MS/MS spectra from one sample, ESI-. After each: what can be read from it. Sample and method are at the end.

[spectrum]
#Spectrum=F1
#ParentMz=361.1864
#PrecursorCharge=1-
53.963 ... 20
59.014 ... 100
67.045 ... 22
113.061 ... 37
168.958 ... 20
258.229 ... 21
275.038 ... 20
Main product ions: 113.061 C6H9O2-, 59.014 C2H3O2-. Best ion formula, uncertain: C17H29O8-. Eluted at 13.1 min. CE 30.

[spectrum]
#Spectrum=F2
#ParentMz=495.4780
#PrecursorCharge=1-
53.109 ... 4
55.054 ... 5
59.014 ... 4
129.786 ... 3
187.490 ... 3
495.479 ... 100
Best ion formula, uncertain: C32H63O3-. A better scan would help confirm this. Eluted at 13.1 min. CE 30.

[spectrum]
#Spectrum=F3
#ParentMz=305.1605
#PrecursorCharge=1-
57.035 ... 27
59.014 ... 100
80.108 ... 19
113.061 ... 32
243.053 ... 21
Peaks explained: 113.061 C6H9O2-, 59.014 C2H3O2-, 57.035 C3H5O-. Best ion formula, uncertain: C14H25O7-. Eluted at 13.1 min. CE 30.

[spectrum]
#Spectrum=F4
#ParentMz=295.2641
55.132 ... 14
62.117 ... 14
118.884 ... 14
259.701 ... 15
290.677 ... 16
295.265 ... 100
Best ion formula, uncertain: C19H35O2-. A better scan would help confirm this. The spectrum may be mixed. Eluted at 13.1 min. CE 30.

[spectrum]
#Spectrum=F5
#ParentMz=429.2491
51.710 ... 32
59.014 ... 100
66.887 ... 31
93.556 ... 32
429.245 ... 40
Best ion formula, uncertain: C22H37O8-. A better scan would help confirm this. The spectrum may be mixed. Eluted at 13.1 min. CE 30.

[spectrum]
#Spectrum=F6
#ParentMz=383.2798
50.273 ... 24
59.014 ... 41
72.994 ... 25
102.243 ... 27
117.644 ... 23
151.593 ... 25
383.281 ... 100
Best ion formula, uncertain: C22H39O5-. A better scan would help confirm this. The spectrum may be mixed. Eluted at 13.1 min. CE 30.

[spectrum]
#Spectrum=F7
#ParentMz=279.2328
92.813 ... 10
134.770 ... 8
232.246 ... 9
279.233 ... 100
Best ion formula, uncertain: C18H31O2-. A better scan would help confirm this. Eluted at 13.1 min. CE 30.

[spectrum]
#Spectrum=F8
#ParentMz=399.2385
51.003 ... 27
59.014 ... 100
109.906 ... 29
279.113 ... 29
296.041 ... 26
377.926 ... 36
Best ion formula, uncertain: C21H35O7-. Some main peaks are unassigned, so the spectrum may be mixed. The spectrum may be mixed. Eluted at 13.2 min. CE 30.

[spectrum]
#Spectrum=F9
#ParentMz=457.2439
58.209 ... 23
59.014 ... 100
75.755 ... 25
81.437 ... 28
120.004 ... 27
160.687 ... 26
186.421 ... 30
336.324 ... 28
Best ion formula, uncertain: C23H37O9-. A better scan would help confirm this. Some main peaks are unassigned, so the spectrum may be mixed. The spectrum may be mixed. Eluted at 13.2 min. CE 30.

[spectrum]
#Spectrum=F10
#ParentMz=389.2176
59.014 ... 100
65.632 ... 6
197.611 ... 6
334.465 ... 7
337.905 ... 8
Ion formula C19H33O8-; adduct and structure open. A better scan would help confirm this. The spectrum may be mixed. Eluted at 13.2 min. CE 30.

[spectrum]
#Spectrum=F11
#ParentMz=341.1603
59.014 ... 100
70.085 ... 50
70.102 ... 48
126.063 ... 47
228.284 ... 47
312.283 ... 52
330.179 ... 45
Ion formula C17H25O7-; adduct and structure open. A better scan would help confirm this. The spectrum may be mixed. Eluted at 13.2 min. CE 30.

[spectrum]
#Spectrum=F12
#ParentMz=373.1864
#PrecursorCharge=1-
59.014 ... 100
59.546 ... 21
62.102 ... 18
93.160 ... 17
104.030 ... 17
Ion formula C18H29O8-; adduct and structure open. A better scan would help confirm this. Eluted at 13.2 min. CE 30.

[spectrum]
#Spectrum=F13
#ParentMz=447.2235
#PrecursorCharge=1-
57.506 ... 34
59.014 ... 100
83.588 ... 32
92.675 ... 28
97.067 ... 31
Best ion formula, uncertain: C21H35O10-. A better scan would help confirm this. The spectrum may be mixed. Eluted at 13.2 min. CE 30.

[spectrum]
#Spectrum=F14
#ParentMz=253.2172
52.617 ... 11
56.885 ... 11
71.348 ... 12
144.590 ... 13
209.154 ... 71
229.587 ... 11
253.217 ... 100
Ion C16H29O2-, likely [M-H]- of C16H30O2; structure open. A better scan would help confirm this. The spectrum may be mixed. Eluted at 13.2 min. CE 30.

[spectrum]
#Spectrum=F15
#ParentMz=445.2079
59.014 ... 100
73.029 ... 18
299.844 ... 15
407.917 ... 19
Ion formula C21H33O10-; adduct and structure open. A better scan would help confirm this. The spectrum may be mixed. Eluted at 13.2 min. CE 30.

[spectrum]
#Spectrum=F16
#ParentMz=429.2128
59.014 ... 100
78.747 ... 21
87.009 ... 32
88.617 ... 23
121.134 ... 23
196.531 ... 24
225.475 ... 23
Best ion formula, uncertain: C21H33O9-. A better scan would help confirm this. The spectrum may be mixed. Eluted at 13.2 min. CE 30.

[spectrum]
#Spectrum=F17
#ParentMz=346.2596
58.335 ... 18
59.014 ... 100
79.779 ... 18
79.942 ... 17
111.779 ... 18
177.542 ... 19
Ion formula C18H36NO5-; adduct and structure open. A better scan would help confirm this. Eluted at 13.2 min. CE 30.

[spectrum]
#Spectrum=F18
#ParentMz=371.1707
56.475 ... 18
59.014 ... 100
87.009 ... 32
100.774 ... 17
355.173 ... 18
Fragments: 87.009 C3H3O3-, 59.014 C2H3O2-. Ion formula C18H27O8-; adduct and structure open. The spectrum may be mixed. Eluted at 13.2 min. CE 30.

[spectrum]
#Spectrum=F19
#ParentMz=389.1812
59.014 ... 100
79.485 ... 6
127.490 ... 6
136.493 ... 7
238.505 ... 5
Ion formula C18H29O9-; adduct and structure open. A better scan would help confirm this. The spectrum may be mixed. Eluted at 13.2 min. CE 30.

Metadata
Organism: Caenorhabditis elegans
Acquired on: Thermo Orbitrap ID-X Tribrid
Preparation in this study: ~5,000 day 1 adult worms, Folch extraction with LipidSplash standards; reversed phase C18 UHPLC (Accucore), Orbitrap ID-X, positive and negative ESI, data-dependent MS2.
This injection: material: whole worms (day 1 adults); method: negative mode lipidomics, C18; genotype: osm-8(dr170) ptr-23(dr180) double mutant; medium: NGM plates with OP50, 51 mM NaCl; time: day 1 adult
Data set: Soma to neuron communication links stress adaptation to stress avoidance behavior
